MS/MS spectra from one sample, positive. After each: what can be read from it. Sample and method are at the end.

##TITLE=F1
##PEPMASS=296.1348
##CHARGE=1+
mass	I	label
55.0173	0.183	C3H3O+
56.9626	0.053
57.0334	0.099	C3H5O+
66.0200	0.143
66.0330	0.048	C4H4N+
67.0276	0.143	C3H3N2+
68.0369	0.136
69.0443	0.068	C3H5N2+
71.0122	0.130	C3H3O2+
71.0592	0.130	C3H7N2+
80.0380	0.045
82.0368	0.089
92.0260	0.068
93.0319	0.411
94.0405	0.195	C4H4N3+
96.0560	0.050	C4H6N3+
108.0411	0.154
119.0325	0.106	C4H7O4+
120.0414	1.000
121.0506	0.377
122.0578	0.392
123.0643	0.097	C4H11O4+
124.0663	0.057
135.0666	0.078	C6H7N4+
149.0673	0.080
162.0761	0.077
164.0890	0.271
END
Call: Likely N6,N6-Dimethyladenosine, CN(C)c1ncnc2c1ncn2C1OC(CO)C(O)C1O (C12H17N5O4, [M+H]+). Estimated probability 0.76. Observed at 41 s.
Structure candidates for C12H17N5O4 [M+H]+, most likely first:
  N6,N6-Dimethyladenosine, CN(C)c1ncnc2c1ncn2C1OC(CO)C(O)C1O: 76%
  something else: 24%

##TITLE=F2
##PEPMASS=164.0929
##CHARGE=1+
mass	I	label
50.0135	0.173
51.0103	0.065
51.0213	0.097	C4H3+
52.0169	0.232	C3H2N+
53.0142	0.191	C2HN2+
53.0201	0.194
55.9336	0.099
65.0114	0.631
66.0212	1.000
67.0280	0.076	C3H3N2+ (C4H7N3 lost)
68.0480	0.119	C4H6N+ (C3H4N4 lost)
76.0272	0.148
78.0339	0.069	C5H4N+ (C2H6N4 lost)
80.0255	0.041	C3H2N3+ (C4H8N2 lost)
80.0363	0.063
93.0311	0.327
94.0402	0.127	C4H4N3+ (C3H6N2 lost)
95.0647	0.084
96.0415	0.088
119.0377	0.091
120.0440	0.126
148.0568	0.160
END
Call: [M+H]+ of C7H9N5; best candidate, uncertain: 6-dimethylaminopurine, CN(C)c1ncnc2nc[nH]c12. Estimated probability 0.54. Observed at 42 s.
Structure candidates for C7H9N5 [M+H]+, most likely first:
  6-dimethylaminopurine, CN(C)c1ncnc2nc[nH]c12: 54%
  something else: 46%

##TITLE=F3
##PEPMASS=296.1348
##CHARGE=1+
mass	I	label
52.0178	0.152	C3H2N+
54.0180	0.060
55.0175	0.063	C3H3O+
57.0523	0.080
61.0256	0.067
65.0137	0.102	C3HN2+
66.0182	0.124
69.0463	0.133
71.0123	0.222	C3H3O2+
71.0603	0.082	C3H7N2+
77.0391	0.269	C6H5+
80.0332	0.091	CH6NO3+
81.0467	0.096
82.0397	0.065	C3H4N3+
83.0581	0.116
84.9600	0.110
93.0303	0.467
93.0580	0.180
94.0385	0.267	C4H4N3+
95.0483	0.116	C6H7O+
95.0609	0.063	C5H7N2+
96.0597	0.156
107.0326	0.112	C3H7O4+
108.0426	0.344
119.0327	0.068	C4H7O4+
119.0587	0.059	C7H7N2+
120.0428	1.000
121.0491	0.697
122.0575	0.500
123.0639	0.235	C4H11O4+
148.0575	0.057
149.0714	0.182	C8H9N2O+
150.0708	0.143
163.0492	0.067	C8H7N2O2+
164.0915	0.179
210.0857	0.056	C9H12N3O3+ (C3H6N2O lost)
END
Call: Likely N6,N6-Dimethyladenosine, CN(C)c1ncnc2c1ncn2C1OC(CO)C(O)C1O (C12H17N5O4, [M+H]+). Estimated probability 0.74. Observed at 44 s.
Structure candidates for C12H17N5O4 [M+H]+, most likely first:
  N6,N6-Dimethyladenosine, CN(C)c1ncnc2c1ncn2C1OC(CO)C(O)C1O: 74%
  something else: 26%

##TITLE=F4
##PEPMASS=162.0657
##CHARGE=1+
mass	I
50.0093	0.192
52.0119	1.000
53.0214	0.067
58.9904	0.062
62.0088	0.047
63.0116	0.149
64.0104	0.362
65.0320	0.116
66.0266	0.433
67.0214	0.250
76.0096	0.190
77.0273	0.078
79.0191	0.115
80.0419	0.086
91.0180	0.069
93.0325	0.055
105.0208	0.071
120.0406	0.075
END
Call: Ion formula probably C8H8N3O+. This scan alone may not settle the call. Much of the strong signal is not assigned to this ion. Observed at 50 s.

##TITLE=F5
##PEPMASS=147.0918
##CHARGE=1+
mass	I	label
51.0220	1.000	C4H3+ (C5H8N2 lost)
52.0180	0.087	C3H2N+ (C6H9N lost)
52.0296	0.168
53.0281	0.045
53.0349	0.072
55.9339	0.053
63.0215	0.070	C5H3+ (C4H8N2 lost)
64.0306	0.067
65.0376	0.141	C5H5+ (C4H6N2 lost)
77.0393	0.322	C6H5+ (C3H6N2 lost)
78.0316	0.071
78.0403	0.044
79.0395	0.064
80.0475	0.134
91.0440	0.074
END
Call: [M+H]+ of C9H10N2; best candidate, uncertain: Dimethylbenzimidazole, Cc1cc2nc[nH]c2cc1C. Estimated probability 0.51. Observed at 40 s.
Structure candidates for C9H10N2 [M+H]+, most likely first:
  Dimethylbenzimidazole, Cc1cc2nc[nH]c2cc1C: 51%
  1,3-Dimethylpyrrolo[1,2-a]pyrazine, Cc1cn2cccc2c(C)n1: 6%
  3,4-Dimethylpyrrolo[1,2-a]pyrazine, Cc1ncc2cccn2c1C: 5%
  something else: 38%

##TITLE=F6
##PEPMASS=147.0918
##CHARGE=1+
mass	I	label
51.0230	1.000	C4H3+ (C5H8N2 lost)
52.0188	0.087	C3H2N+ (C6H9N lost)
53.0400	0.133	C4H5+ (C5H6N2 lost)
54.0320	0.155	C3H4N+ (C6H7N lost)
62.0130	0.130
63.0217	0.264	C5H3+ (C4H8N2 lost)
64.0252	0.150
65.0368	0.141	C5H5+ (C4H6N2 lost)
66.0222	0.047
74.0153	0.112
76.0168	0.112
77.0384	0.085	C6H5+ (C3H6N2 lost)
78.0327	0.354	C5H4N+ (C4H7N lost)
89.0373	0.116	C7H5+ (C2H6N2 lost)
104.0467	0.047
106.0379	0.110
117.0579	0.142
END
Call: Likely formula C9H10N2 ([M+H]+, ion C9H11N2+). Estimated probability 0.78. Observed at 40 s.
Structure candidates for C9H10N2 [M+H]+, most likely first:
  Dimethylbenzimidazole, Cc1cc2nc[nH]c2cc1C: 49%
  1,3-Dimethylpyrrolo[1,2-a]pyrazine, Cc1cn2cccc2c(C)n1: 6%
  3,4-Dimethylpyrrolo[1,2-a]pyrazine, Cc1ncc2cccn2c1C: 5%
  something else: 40%

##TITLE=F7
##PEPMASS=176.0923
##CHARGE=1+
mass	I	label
51.0223	0.186	C4H3+
53.0389	1.000	C4H5+
54.0330	0.489	C3H4N+
55.0302	0.255	C2H3N2+
55.9337	0.345
56.0451	0.116
63.0215	0.152	C5H3+
64.0191	0.122	C4H2N+
65.0127	0.286	C3HN2+
65.0372	0.511	C5H5+
66.0263	0.326
66.0459	0.249
67.0407	0.404
68.0103	0.055
73.9843	0.162
78.0396	0.081
80.0457	0.176
89.0388	0.099
90.0431	0.194
91.0272	0.327	C5H3N2+ (C3H7N3 lost)
91.0499	0.050
92.0482	0.213	C6H6N+ (C2H4N4 lost)
93.0542	0.161
106.0387	0.254	C5H4N3+ (C3H6N2 lost)
117.0456	0.123	C7H5N2+ (CH5N3 lost)
119.0579	0.122
121.0762	0.220	C7H9N2+ (CHN3 lost)
END
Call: Likely formula C8H9N5 ([M+H]+, ion C8H10N5+). Estimated probability 0.82. Observed at 39 s.

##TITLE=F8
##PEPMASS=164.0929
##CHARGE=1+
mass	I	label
51.0218	0.054	C4H3+
52.0178	0.076	C3H2N+
52.0252	0.145
53.0124	0.159	C2HN2+
63.0230	0.143
65.0121	0.264	C3HN2+ (C4H9N3 lost)
65.0373	0.185
66.0210	1.000
67.0278	0.137	C3H3N2+ (C4H7N3 lost)
68.0227	0.086
68.0347	0.114
77.0138	0.088	C4HN2+ (C3H9N3 lost)
78.0054	0.105
79.0275	0.201	C4H3N2+ (C3H7N3 lost)
80.0379	0.143
81.0439	0.094	C4H5N2+ (C3H5N3 lost)
83.0576	0.161
89.0353	0.053
94.0365	0.049
119.0331	0.087
148.0578	0.147
END
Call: Likely 6-dimethylaminopurine, CN(C)c1ncnc2nc[nH]c12 (C7H9N5, [M+H]+). Estimated probability 0.82. Observed at 43 s.
Structure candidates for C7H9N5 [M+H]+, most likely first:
  6-dimethylaminopurine, CN(C)c1ncnc2nc[nH]c12: 82%
  something else: 18%

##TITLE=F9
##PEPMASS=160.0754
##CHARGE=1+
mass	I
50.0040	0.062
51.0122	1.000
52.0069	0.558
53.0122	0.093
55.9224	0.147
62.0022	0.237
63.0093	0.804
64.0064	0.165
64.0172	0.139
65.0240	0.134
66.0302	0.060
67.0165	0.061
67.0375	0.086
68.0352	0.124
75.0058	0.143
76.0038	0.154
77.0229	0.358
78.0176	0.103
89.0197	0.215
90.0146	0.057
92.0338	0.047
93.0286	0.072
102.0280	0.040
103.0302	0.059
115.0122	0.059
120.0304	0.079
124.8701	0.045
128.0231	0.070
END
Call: Ion formula probably C10H10NO+. This scan alone may not settle the call. Much of the strong signal is not assigned to this ion. Observed at 48 s.

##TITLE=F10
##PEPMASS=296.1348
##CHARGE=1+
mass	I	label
55.0184	0.206	C3H3O+
55.0281	0.148	C2H3N2+
56.0484	0.117	C3H6N+
56.9628	0.115
57.0333	0.089	C3H5O+
61.0282	0.084	C2H5O2+
67.0280	0.341	C3H3N2+
68.0367	0.183
71.0096	0.157
71.0610	0.171	C3H7N2+
72.0426	0.197
72.0618	0.097
72.9334	0.086
77.0381	0.563	C6H5+
80.9643	0.175
81.0331	0.126	C5H5O+
83.0609	0.209	C4H7N2+
92.0464	0.097
93.0307	0.430
94.0381	0.318	C4H4N3+
96.0609	0.091
104.0483	0.166	C7H6N+
106.0366	0.161
108.0444	0.281	C6H6NO+
117.0537	0.206	C5H9O3+
119.0344	0.251
119.0586	0.165	C7H7N2+
119.0733	0.112
120.0424	1.000
121.0494	0.733
122.0566	0.567
135.0651	0.277
137.0816	0.335
148.0583	0.161
149.0691	0.121
164.0923	0.338	C7H10N5+
END
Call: Likely N6,N6-Dimethyladenosine, CN(C)c1ncnc2c1ncn2C1OC(CO)C(O)C1O (C12H17N5O4, [M+H]+). Estimated probability 0.79. Observed at 44 s.
Structure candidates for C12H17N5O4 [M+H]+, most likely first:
  N6,N6-Dimethyladenosine, CN(C)c1ncnc2c1ncn2C1OC(CO)C(O)C1O: 79%
  something else: 21%

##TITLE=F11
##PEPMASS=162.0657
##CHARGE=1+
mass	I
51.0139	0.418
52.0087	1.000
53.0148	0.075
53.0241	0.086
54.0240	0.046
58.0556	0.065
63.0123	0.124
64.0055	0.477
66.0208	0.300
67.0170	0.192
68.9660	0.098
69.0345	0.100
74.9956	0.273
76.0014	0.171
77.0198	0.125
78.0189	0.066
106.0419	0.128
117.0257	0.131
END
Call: Ion formula C8H8N3O+; adduct and structure open. This scan alone may not settle the call. Much of the strong signal is not assigned to this ion. Observed at 49 s.

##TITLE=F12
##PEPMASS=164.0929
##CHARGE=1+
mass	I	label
51.0095	0.056
51.0211	0.109	C4H3+
52.0169	0.242	C3H2N+
53.0119	0.044	C2HN2+
54.0086	0.109
55.0278	0.117	C2H3N2+
56.0373	0.107
65.0118	0.089	C3HN2+ (C4H9N3 lost)
65.0387	0.081
66.0205	1.000
67.0253	0.083
77.0128	0.252	C4HN2+ (C3H9N3 lost)
77.0809	0.066
78.0404	0.088
79.0287	0.459	C4H3N2+ (C3H7N3 lost)
80.0358	0.102
83.0580	0.153
92.0211	0.080
92.0487	0.084
93.0276	0.136
94.0374	0.330
106.0607	0.133
END
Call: Likely formula C7H9N5 ([M+H]+, ion C7H10N5+). Estimated probability 0.86. Observed at 42 s.
Structure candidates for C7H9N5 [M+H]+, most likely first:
  6-dimethylaminopurine, CN(C)c1ncnc2nc[nH]c12: 40%
  something else: 60%

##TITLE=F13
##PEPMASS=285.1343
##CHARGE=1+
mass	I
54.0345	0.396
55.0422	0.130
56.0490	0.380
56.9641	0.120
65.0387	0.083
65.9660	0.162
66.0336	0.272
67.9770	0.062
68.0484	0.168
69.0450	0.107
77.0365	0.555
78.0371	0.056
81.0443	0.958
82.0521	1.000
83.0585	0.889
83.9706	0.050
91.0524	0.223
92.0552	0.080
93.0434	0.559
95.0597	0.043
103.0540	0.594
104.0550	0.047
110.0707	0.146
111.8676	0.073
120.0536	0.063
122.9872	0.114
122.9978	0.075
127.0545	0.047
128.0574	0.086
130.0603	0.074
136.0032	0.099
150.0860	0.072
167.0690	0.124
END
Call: Ranked ion formulas (unconfirmed): C14H22ClN2O2+ (86% of fragment height). Small ions: 69.0450 C3H5N2+, 65.0387 C5H5+, 56.0490 C3H6N+, 54.0345 C3H4N+. Observed at 40 s.

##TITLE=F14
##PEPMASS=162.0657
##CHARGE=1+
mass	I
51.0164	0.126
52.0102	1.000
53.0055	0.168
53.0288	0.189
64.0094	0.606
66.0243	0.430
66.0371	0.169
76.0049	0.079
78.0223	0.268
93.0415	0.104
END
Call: Ion formula C8H8N3O+; adduct and structure open. This scan alone may not settle the call. Much of the strong signal is not assigned to this ion. Observed at 50 s.

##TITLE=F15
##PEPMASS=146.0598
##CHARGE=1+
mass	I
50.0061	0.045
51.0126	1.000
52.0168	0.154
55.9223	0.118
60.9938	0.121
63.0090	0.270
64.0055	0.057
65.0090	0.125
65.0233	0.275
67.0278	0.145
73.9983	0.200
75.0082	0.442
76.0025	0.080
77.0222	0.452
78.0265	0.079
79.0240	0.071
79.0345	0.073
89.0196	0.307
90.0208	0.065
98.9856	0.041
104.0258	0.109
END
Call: Ion formula probably C9H8NO+. This scan alone may not settle the call. Much of the strong signal is not assigned to this ion. Observed at 47 s.

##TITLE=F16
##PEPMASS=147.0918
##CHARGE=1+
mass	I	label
50.0146	0.210
51.0226	1.000	C4H3+ (C5H8N2 lost)
52.0173	0.134	C3H2N+ (C6H9N lost)
52.0284	0.275
53.0403	0.060
54.0329	0.103	C3H4N+ (C6H7N lost)
63.0230	0.546	C5H3+ (C4H8N2 lost)
64.0305	0.162
65.0362	0.169
76.0159	0.229
76.0318	0.068
77.0380	0.468	C6H5+ (C3H6N2 lost)
78.0338	0.248	C5H4N+ (C4H7N lost)
78.0490	0.055
79.0354	0.076
80.0462	0.107
89.0371	0.350	C7H5+ (C2H6N2 lost)
92.0460	0.184
93.0437	0.302	C5H5N2+ (C4H6 lost)
104.0490	0.130	C7H6N+ (C2H5N lost)
105.0488	0.100
END
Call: [M+H]+ of C9H10N2; best candidate, uncertain: Dimethylbenzimidazole, Cc1cc2nc[nH]c2cc1C. Estimated probability 0.51. Observed at 41 s.
Structure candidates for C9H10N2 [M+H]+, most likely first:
  Dimethylbenzimidazole, Cc1cc2nc[nH]c2cc1C: 51%
  1,3-Dimethylpyrrolo[1,2-a]pyrazine, Cc1cn2cccc2c(C)n1: 6%
  3,4-Dimethylpyrrolo[1,2-a]pyrazine, Cc1ncc2cccn2c1C: 5%
  something else: 38%

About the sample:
Organism: Antarctic bacteria
Acquired on: Agilent QTOF
Medium: YES
Study: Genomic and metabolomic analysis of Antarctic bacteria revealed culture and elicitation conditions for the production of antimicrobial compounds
Keywords: Metabolome, Antarctic, Bacteria
